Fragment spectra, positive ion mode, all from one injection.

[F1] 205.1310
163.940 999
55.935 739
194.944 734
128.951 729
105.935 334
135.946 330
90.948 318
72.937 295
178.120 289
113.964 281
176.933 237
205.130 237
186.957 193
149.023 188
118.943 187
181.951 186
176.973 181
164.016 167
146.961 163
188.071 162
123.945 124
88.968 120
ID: Reads as inorganic or metal-containing ion. Retention time: 2.0 min.

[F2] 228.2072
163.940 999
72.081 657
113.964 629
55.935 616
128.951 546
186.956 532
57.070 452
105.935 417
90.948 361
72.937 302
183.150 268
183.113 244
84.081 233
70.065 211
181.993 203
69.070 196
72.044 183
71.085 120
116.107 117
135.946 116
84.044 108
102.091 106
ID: Ion formula probably C12H26N3O+. This spectrum alone may not be enough to confirm it. Retention time: 2.2 min.

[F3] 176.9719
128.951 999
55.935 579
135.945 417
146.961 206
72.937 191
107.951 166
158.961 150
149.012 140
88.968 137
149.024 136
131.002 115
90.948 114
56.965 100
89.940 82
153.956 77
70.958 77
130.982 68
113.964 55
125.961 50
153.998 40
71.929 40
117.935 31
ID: Reads as inorganic or metal-containing ion. Retention time: 2.2 min.

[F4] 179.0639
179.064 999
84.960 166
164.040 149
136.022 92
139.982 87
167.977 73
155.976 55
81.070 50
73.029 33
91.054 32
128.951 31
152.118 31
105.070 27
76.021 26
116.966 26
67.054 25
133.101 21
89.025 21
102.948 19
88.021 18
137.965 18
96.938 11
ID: Ion formula probably C9H11N2S+. This spectrum alone may not be enough to confirm it. Retention time: 2.3 min.

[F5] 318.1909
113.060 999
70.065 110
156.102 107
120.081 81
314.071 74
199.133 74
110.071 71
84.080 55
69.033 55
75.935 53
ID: Ion formula probably C15H28NO6+. Retention time: 2.3 min.
Fragment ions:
  m/z 199.133 C11H19O3+
  m/z 156.102 C8H14NO2+
  m/z 120.081 C8H10N+
  m/z 113.060 C6H9O2+
  m/z 84.080 C5H10N+
  m/z 70.065 C4H8N+
  m/z 69.033 C4H5O+

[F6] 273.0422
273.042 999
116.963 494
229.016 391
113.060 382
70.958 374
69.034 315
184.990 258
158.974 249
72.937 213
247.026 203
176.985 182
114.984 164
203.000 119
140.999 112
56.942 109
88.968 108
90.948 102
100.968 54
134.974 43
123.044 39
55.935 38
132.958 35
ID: Likely iron adduct ion: FeC10H17O5+. Retention time: 2.4 min.

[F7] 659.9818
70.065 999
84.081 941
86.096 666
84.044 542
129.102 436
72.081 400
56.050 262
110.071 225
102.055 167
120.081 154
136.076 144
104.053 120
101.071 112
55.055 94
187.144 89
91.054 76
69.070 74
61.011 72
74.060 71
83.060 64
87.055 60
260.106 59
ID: By mass alone: 136.076 C8H10NO+, 129.102 C6H13N2O+, 120.081 C8H10N+, 110.071 C5H8N3+, 102.055 C4H8NO2+, 101.071 C4H9N2O+, 91.054 C7H7+, 87.055 C3H7N2O+, 86.096 C5H12N+, 84.081 C5H10N+, 84.044 C4H6NO+, 83.060 C4H7N2+, 74.060 C3H8NO+, 72.081 C4H10N+, 70.065 C4H8N+, 69.070 C5H9+, 56.050 C3H6N+, 55.055 C4H7+. Often a marker: 120.081 (phenylalanine immonium), 110.071 (histidine immonium), 86.096 (leucine or isoleucine immonium); isomers are possible. Retention time: 2.5 min.

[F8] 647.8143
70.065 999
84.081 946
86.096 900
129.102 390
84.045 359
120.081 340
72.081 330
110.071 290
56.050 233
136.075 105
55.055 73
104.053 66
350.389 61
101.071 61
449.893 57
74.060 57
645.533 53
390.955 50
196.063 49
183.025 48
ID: By mass alone: 129.102 C6H13N2O+, 120.081 C8H10N+, 110.071 C5H8N3+, 101.071 C4H9N2O+, 86.096 C5H12N+, 84.081 C5H10N+, 84.045 C4H6NO+, 74.060 C3H8NO+, 72.081 C4H10N+, 70.065 C4H8N+, 56.050 C3H6N+, 55.055 C4H7+. Often a marker: 120.081 (phenylalanine immonium), 110.071 (histidine immonium), 86.096 (leucine or isoleucine immonium); isomers are possible. Retention time: 2.6 min.

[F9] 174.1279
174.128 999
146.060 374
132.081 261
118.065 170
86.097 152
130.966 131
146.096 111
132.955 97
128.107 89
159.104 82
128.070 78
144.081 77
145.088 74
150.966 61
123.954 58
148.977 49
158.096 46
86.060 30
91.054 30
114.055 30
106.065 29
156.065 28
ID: Ion formula C12H16N+; adduct and structure open. Retention time: 2.8 min.
Ranked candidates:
  2,2,4-Trimethyl-1,2-dihydroquinoline, CC1=CC(C)(C)Nc2ccccc21 as [M+H]+, p=0.15
  2-(1,2,3,4-tetrahydroquinolin-2-yl)propan-2-ol, CC(C)(O)C1CCc2ccccc2N1 as [M+H-H2O]+, p=0.04
  none of these, p=0.81
Fragment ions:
  m/z 174.128 C12H16N+ precursor
  m/z 159.104 C11H13N+•
  m/z 158.096 C11H12N+ (CH4 lost)
  m/z 146.096 C10H12N+ (C2H4 lost)
  m/z 145.088 C10H11N+•
  m/z 144.081 C10H10N+ (C2H6 lost)
  m/z 132.081 C9H10N+ (C3H6 lost)
  m/z 118.065 C8H8N+ (C4H8 lost)
  m/z 106.065 C7H8N+ (C5H8 lost)
  m/z 91.054 C7H7+ (C5H9N lost)
  m/z 86.097 C5H12N+ (C7H4 lost)

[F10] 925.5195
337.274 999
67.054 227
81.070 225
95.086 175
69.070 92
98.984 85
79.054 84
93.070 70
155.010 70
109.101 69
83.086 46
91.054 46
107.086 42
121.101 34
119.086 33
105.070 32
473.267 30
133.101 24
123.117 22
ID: Ion formula probably C45H83O15P2+. Retention time: 3.0 min.
Ranked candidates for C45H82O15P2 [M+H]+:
  CCCCCC=CCC=CCCCCCCCC(=O)OCC(O)COP(=O)(O)OCC(O)COP(=O)(O)OCC(O)COC(=O)CCCCCCCC=CCC=CCCCCC, p=0.30
  none of these, p=0.70
Fragment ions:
  m/z 337.274 C21H37O3+
  m/z 155.010 C3H8O5P+
  m/z 109.101 C8H13+
  m/z 107.086 C8H11+
  m/z 98.984 H4O4P+
  m/z 95.086 C7H11+
  m/z 93.070 C7H9+
  m/z 91.054 C7H7+
  m/z 83.086 C6H11+
  m/z 81.070 C6H9+
  m/z 79.054 C6H7+
  m/z 69.070 C5H9+
  m/z 67.054 C5H7+

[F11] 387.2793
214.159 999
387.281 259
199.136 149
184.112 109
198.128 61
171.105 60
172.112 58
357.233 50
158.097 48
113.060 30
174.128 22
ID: Tentatively CC1=CC(C)(C)Nc2ccc(C(C)(C)c3ccc4c(c3)C(C)=CC(C)(C)N4)cc21 or a related isomer (C27H34N2, [M+H]+). Retention time: 3.6 min.
Ranked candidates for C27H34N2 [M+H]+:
  CC1=CC(C)(C)Nc2ccc(C(C)(C)c3ccc4c(c3)C(C)=CC(C)(C)N4)cc21, p=0.36
  CC1=CC(C)(C)Nc2cc(C(C)(C)c3ccc4c(c3)NC(C)(C)C=C4C)ccc21, p=0.07
  none of these, p=0.57
Fragment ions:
  m/z 387.281 C27H35N2+ precursor
  m/z 357.233 C25H29N2+ (C2H6 lost)
  m/z 214.159 C15H20N+
  m/z 199.136 C14H17N+•
  m/z 198.128 C14H16N+
  m/z 184.112 C13H14N+
  m/z 172.112 C12H14N+
  m/z 158.097 C11H12N+

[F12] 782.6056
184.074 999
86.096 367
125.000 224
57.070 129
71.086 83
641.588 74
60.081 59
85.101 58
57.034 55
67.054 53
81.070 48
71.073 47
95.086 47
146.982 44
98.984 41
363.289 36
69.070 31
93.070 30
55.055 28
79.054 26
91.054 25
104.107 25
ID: Ion formula probably C45H85NO7P+. Retention time: 3.7 min.
Fragment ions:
  m/z 641.588 C43H77O3+
  m/z 184.074 C5H15NO4P+
  m/z 125.000 C2H6O4P+
  m/z 98.984 H4O4P+
  m/z 95.086 C7H11+
  m/z 86.096 C5H12N+
  m/z 85.101 C6H13+
  m/z 81.070 C6H9+
  m/z 71.086 C5H11+
  m/z 67.054 C5H7+
  m/z 60.081 C3H10N+
  m/z 57.070 C4H9+
  m/z 57.034 C3H5O+

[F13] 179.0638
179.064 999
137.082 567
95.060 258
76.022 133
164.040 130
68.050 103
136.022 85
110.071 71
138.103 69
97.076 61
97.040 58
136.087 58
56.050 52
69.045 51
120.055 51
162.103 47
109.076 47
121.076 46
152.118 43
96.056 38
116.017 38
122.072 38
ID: Ion formula probably C9H11N2S+. This spectrum alone may not be enough to confirm it. Retention time: 3.7 min.

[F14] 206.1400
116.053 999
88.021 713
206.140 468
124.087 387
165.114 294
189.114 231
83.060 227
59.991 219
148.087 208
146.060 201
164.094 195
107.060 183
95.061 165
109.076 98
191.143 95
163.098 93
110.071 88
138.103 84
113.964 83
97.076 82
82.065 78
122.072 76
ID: Ion formula probably C10H16N5+. Retention time: 3.7 min.

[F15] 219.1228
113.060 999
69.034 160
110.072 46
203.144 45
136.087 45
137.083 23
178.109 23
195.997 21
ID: Likely formula C10H18O5 ([M+H]+, ion C10H19O5+). Another ion of the same compound would help confirm this. Retention time: 3.8 min.
Fragment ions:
  m/z 113.060 C6H9O2+
  m/z 69.034 C4H5O+

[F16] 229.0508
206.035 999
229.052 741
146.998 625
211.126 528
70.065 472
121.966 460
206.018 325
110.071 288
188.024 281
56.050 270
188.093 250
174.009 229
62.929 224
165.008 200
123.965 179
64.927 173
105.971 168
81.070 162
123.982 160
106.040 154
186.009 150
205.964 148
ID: By mass alone: 110.071 C5H8N3+, 106.040 C5H4N3+, 70.065 C4H8N+, 56.050 C3H6N+. Often a marker: 110.071 (histidine immonium), 70.065 (proline immonium); isomers are possible. Retention time: 3.9 min.

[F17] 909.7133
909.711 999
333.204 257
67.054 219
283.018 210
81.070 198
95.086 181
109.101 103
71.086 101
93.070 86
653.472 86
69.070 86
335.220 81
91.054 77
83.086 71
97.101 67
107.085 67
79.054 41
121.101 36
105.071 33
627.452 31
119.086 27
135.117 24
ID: Ion formula probably C55H98NaO8+. Retention time: 4.4 min.
Fragment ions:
  m/z 909.711 C55H98NaO8+ precursor
  m/z 335.220 C18H32NaO4+
  m/z 333.204 C18H30NaO4+
  m/z 135.117 C10H15+
  m/z 121.101 C9H13+
  m/z 119.086 C9H11+
  m/z 109.101 C8H13+
  m/z 107.085 C8H11+
  m/z 105.071 C8H9+
  m/z 97.101 C7H13+
  m/z 95.086 C7H11+
  m/z 93.070 C7H9+
  m/z 91.054 C7H7+
  m/z 83.086 C6H11+
  m/z 81.070 C6H9+
  m/z 79.054 C6H7+
  m/z 71.086 C5H11+
  m/z 69.070 C5H9+
  m/z 67.054 C5H7+

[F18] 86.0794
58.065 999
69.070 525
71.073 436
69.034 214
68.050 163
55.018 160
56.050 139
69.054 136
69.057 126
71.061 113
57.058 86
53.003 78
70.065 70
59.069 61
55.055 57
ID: Likely formula C4H8N2 ([M+H]+, ion C4H9N2+). The selected precursor is its M+1 isotope peak. Retention time: 4.6 min.

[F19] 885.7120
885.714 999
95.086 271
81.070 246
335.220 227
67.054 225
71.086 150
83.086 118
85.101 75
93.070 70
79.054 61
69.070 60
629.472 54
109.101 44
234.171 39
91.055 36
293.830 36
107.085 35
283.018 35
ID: By mass alone: 109.101 C8H13+, 107.085 C8H11+, 95.086 C7H11+, 93.070 C7H9+, 91.055 C7H7+, 85.101 C6H13+, 83.086 C6H11+, 81.070 C6H9+, 79.054 C6H7+, 71.086 C5H11+, 69.070 C5H9+, 67.054 C5H7+. Retention time: 4.9 min.

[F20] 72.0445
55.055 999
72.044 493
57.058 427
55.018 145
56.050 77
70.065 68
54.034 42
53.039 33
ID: Ion formula C3H6NO+; adduct and structure open. Retention time: 5.4 min.

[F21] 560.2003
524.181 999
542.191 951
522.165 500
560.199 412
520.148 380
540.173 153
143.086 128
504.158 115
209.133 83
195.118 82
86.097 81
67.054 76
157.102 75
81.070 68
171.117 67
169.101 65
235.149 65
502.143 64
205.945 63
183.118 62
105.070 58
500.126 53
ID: Formula candidates: C28H31N3NaO8+, score 0.47; C23H35N3O11P+, score 0.47. Mass differences fit H2O to 542.191, 2 H2O to 524.181. By mass alone: 171.117 C13H15+, 169.101 C13H13+, 157.102 C12H13+, 143.086 C11H11+, 105.070 C8H9+, 86.097 C5H12N+, 81.070 C6H9+, 67.054 C5H7+. Retention time: 5.9 min.

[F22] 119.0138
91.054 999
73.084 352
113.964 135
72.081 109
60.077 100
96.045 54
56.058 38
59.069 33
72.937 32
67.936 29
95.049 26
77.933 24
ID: No confident match or formula. Retention time: 6.0 min.

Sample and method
MS platform: Q Exactive
Run type: blank
Method: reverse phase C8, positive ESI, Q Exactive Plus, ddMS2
Study: Mice GIMap Large-Intestine Positive
